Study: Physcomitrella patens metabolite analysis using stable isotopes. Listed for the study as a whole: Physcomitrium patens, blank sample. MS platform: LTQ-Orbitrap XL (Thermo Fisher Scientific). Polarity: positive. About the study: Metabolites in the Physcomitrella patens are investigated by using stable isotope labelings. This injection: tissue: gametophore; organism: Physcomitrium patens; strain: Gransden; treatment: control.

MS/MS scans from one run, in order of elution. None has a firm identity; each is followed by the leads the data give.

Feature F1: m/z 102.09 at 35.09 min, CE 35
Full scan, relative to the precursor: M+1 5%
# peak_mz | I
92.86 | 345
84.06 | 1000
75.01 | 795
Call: Best ion formula, uncertain: C5H12NO+. This scan alone may not settle the call.

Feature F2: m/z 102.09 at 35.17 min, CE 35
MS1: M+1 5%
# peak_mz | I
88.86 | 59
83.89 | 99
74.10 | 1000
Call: Best ion formula, uncertain: C5H12NO+.

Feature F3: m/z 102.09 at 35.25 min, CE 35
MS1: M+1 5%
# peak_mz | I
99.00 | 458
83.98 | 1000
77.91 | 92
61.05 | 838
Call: Best ion formula, uncertain: C5H12NO+.

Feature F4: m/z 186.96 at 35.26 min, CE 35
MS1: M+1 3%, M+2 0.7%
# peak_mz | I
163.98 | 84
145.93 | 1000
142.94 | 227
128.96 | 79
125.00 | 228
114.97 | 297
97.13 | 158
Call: Likely inorganic or metal-containing ion. Estimated probability 0.65.

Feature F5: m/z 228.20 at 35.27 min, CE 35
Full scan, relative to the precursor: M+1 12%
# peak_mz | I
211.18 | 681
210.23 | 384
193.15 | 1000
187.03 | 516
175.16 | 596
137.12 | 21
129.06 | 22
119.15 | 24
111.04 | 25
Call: Best ion formula, uncertain: C13H26NO2+. This scan alone may not settle the call.

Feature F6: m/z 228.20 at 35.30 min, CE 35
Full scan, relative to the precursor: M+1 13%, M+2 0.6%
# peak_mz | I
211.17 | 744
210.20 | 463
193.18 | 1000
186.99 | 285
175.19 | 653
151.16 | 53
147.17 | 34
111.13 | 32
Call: Best ion formula, uncertain: C13H26NO2+. This scan alone may not settle the call.

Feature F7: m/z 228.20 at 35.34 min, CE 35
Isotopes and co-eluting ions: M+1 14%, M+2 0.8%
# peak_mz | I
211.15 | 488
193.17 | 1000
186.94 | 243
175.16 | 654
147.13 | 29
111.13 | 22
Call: Best ion formula, uncertain: C13H26NO2+. This scan alone may not settle the call.

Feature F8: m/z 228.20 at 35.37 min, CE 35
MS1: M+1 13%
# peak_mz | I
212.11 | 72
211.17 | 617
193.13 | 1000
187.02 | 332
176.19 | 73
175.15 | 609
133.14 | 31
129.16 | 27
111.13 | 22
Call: Best ion formula, uncertain: C13H26NO2+. This scan alone may not settle the call.

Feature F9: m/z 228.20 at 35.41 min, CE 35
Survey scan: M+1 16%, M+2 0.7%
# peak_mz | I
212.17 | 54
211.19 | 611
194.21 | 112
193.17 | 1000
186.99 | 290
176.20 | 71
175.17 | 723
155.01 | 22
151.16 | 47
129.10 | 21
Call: Best ion formula, uncertain: C13H26NO2+. This scan alone may not settle the call.

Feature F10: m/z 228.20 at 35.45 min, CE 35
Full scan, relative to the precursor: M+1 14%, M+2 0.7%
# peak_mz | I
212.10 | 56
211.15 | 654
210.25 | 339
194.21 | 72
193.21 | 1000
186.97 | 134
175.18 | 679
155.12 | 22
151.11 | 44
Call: Best ion formula, uncertain: C13H26NO2+. This scan alone may not settle the call.

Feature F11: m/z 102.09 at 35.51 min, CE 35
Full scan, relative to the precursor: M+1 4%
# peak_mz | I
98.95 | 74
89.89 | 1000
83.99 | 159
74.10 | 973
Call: Best ion formula, uncertain: C5H12NO+. This scan alone may not settle the call.

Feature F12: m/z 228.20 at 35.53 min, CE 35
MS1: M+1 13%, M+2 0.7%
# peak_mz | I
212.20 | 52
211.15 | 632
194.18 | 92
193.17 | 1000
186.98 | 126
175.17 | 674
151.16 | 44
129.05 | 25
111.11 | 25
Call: Best ion formula, uncertain: C13H26NO2+.

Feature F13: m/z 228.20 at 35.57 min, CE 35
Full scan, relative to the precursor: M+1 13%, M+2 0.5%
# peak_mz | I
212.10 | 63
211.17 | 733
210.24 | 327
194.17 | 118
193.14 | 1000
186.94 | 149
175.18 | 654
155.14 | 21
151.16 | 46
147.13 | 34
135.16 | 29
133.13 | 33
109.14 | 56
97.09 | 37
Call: Ion formula C13H26NO2+; adduct and structure open. This scan alone may not settle the call.

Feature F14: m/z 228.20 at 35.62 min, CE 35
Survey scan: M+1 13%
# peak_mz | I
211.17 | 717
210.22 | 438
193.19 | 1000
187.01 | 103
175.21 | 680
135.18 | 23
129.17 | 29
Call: Ion formula C13H26NO2+; adduct and structure open. This scan alone may not settle the call.

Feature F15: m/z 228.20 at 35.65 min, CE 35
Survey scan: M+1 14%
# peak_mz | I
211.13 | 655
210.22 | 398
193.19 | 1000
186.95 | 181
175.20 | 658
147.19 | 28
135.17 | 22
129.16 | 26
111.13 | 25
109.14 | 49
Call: Best ion formula, uncertain: C13H26NO2+. This scan alone may not settle the call.
